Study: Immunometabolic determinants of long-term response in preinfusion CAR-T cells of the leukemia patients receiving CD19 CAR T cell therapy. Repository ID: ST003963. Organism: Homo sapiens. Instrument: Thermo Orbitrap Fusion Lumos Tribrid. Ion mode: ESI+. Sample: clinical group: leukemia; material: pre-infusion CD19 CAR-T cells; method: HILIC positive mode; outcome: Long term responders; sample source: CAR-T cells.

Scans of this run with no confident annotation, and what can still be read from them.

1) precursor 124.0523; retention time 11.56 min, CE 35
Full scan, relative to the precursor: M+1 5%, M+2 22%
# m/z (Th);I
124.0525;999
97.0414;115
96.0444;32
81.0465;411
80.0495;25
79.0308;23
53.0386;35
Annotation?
Losses from the precursor: HCN to 97.0414, HNCO to 81.0465. Fragments with one fitting formula: 96.0444 C5H6NO+, 80.0495 C5H6N+, 53.0386 C4H5+.

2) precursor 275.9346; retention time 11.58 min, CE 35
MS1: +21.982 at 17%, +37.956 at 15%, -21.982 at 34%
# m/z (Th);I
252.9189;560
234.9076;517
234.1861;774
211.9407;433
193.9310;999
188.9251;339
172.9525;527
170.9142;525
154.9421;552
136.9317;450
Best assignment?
Likely inorganic or metal-containing ion.

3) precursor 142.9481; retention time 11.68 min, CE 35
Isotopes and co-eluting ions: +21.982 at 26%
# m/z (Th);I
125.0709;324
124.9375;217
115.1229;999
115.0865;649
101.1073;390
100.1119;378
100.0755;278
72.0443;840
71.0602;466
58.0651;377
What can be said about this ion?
Losses from the precursor: H2O to 124.9375.
